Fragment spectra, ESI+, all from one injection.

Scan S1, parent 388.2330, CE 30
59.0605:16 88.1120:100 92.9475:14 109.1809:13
Best ion formula, uncertain: C19H34NO7+. A better scan would help confirm this. Confidence 0.87. The spectrum may be mixed. RT 1643 s.
Annotated peaks: 88.1120 C5H14N+

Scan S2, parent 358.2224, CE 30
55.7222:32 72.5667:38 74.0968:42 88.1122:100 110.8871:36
Best ion formula, uncertain: C18H32NO6+. Confidence 0.85. The spectrum may be mixed. RT 1643 s.
Annotated peaks: 74.0968 C4H12N+ | 88.1122 C5H14N+

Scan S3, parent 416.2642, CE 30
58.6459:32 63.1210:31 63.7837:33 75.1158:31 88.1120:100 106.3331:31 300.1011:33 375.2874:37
Best ion formula, uncertain: C21H38NO7+. A better scan would help confirm this. Much of the strong signal is not assigned to this ion. The spectrum may be mixed. RT 1643 s.

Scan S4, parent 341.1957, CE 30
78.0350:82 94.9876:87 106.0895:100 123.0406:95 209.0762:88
Best ion formula, uncertain: C18H29O6+. This ion alone may not settle the call. Much of the strong signal is not assigned to this ion. The spectrum may be mixed. RT 1643 s.

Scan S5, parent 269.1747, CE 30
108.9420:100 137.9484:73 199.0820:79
Best ion formula, uncertain: C15H25O4+. This ion alone may not settle the call. Much of the strong signal is not assigned to this ion. The spectrum may be mixed. RT 1643 s.

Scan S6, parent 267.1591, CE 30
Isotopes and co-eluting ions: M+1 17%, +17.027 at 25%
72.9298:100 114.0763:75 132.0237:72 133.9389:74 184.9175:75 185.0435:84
Ion formula C15H23O4+; adduct and structure open. A better scan would help confirm this. Much of the strong signal is not assigned to this ion. RT 1643 s.

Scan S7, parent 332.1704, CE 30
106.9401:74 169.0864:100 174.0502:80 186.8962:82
Best ion formula, uncertain: C15H26NO7+. A better scan would help confirm this. Much of the strong signal is not assigned to this ion. The spectrum may be mixed. RT 1643 s.

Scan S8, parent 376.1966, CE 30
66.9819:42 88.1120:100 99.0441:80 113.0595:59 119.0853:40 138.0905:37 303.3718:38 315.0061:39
Best ion formula, uncertain: C17H30NO8+. A better scan would help confirm this. Confidence 0.84. The spectrum may be mixed. RT 1643 s.
Annotated peaks: 99.0441 C5H7O2+ | 113.0595 C6H9O2+ | 119.0853 C9H11+

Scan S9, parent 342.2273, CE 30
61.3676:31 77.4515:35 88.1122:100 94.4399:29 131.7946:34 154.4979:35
Best ion formula, uncertain: C18H32NO5+. This ion alone may not settle the call. Much of the strong signal is not assigned to this ion. The spectrum may be mixed. RT 1643 s.

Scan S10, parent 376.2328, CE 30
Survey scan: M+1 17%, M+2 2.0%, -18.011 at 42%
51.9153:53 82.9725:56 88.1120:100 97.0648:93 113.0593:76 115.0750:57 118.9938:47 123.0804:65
Best ion formula, uncertain: C18H34NO7+. Confidence 0.69. RT 1644 s.
Annotated peaks: 88.1120 C5H14N+ | 97.0648 C6H9O+ | 113.0593 C6H9O2+ | 115.0750 C6H11O2+ | 123.0804 C8H11O+

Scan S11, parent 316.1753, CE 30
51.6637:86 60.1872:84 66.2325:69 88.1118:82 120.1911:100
Best ion formula, uncertain: C15H26NO6+. A better scan would help confirm this. Much of the strong signal is not assigned to this ion. The spectrum may be mixed. RT 1644 s.

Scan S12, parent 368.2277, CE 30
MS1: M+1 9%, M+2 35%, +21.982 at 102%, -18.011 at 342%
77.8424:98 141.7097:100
Best ion formula, uncertain: C16H34NO8+. This ion alone may not settle the call. Much of the strong signal is not assigned to this ion. RT 1644 s.

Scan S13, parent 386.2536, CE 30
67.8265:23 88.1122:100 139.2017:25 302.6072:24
Best ion formula, uncertain: C20H36NO6+. A better scan would help confirm this. Confidence 0.88. The spectrum may be mixed. RT 1644 s.
Annotated peaks: 88.1122 C5H14N+

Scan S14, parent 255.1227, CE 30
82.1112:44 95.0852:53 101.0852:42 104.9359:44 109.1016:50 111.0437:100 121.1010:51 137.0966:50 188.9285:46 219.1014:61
Best ion formula, uncertain: C13H19O5+. Confidence 0.67. The spectrum may be mixed. RT 1644 s.
Annotated peaks: 95.0852 C7H11+ | 109.1016 C8H13+ | 111.0437 C6H7O2+ | 121.1010 C9H13+ | 137.0966 C9H13O+ | 219.1014 C13H15O3+ loss of 2 H2O
Structure candidates for C13H18O5 [M+H]+, most likely first: 9,13-dioxaspiro[5.9]pentadecane-8,11,14-trione, O=C1COC(=O)CC2(CCCCC2)CC(=O)OC1, p=0.10 | other, p=0.90

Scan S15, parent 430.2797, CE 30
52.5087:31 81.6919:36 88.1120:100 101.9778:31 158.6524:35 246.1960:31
Best ion formula, uncertain: C22H40NO7+. A better scan would help confirm this. Much of the strong signal is not assigned to this ion. The spectrum may be mixed. RT 1644 s.

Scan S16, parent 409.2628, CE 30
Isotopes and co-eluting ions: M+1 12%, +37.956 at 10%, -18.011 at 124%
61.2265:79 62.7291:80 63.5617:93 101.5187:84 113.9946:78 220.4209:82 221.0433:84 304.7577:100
Ion formula C19H38NO8+; adduct and structure open. What was isolated is the M+1 isotope of that ion. RT 1644 s.

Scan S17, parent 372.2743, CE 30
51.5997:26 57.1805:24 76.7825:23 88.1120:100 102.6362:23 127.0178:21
Ion formula C20H38NO5+; adduct and structure open. A better scan would help confirm this. Confidence 0.91. The spectrum may be mixed. RT 1645 s.
Annotated peaks: 88.1120 C5H14N+

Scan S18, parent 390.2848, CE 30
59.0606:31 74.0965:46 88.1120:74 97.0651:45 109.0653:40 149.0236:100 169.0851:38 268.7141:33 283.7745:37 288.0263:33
Best ion formula, uncertain: C20H40NO6+. A better scan would help confirm this. Confidence 0.88. The spectrum may be mixed. RT 1645 s.
Annotated peaks: 74.0965 C4H12N+ | 88.1120 C5H14N+ | 97.0651 C6H9O+ | 109.0653 C7H9O+ | 149.0236 C8H5O3+ | 169.0851 C9H13O3+

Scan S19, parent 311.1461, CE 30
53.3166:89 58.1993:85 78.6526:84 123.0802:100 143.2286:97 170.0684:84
Best ion formula, uncertain: C14H24NaO6+. This ion alone may not settle the call. Much of the strong signal is not assigned to this ion. The spectrum may be mixed. RT 1645 s.

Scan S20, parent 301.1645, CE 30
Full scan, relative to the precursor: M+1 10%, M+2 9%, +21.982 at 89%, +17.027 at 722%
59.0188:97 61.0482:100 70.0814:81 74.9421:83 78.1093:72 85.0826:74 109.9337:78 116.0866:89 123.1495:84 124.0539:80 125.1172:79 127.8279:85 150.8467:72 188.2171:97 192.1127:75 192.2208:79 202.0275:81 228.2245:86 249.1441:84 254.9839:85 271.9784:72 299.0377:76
Best ion formula, uncertain: C15H25O6+. A better scan would help confirm this. Much of the strong signal is not assigned to this ion. RT 1645 s.

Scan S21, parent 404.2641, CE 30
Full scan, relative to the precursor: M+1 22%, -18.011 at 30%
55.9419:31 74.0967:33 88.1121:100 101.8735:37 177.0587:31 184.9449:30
Best ion formula, uncertain: C20H38NO7+. A better scan would help confirm this. Confidence 0.85. RT 1645 s.
Annotated peaks: 74.0967 C4H12N+ | 88.1121 C5H14N+

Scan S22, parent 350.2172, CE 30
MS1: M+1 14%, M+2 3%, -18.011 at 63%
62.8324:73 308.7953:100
Best ion formula, uncertain: C16H32NO7+. A better scan would help confirm this. Much of the strong signal is not assigned to this ion. RT 1645 s.

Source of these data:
MS platform: Thermo Orbitrap ID-X Tribrid
Run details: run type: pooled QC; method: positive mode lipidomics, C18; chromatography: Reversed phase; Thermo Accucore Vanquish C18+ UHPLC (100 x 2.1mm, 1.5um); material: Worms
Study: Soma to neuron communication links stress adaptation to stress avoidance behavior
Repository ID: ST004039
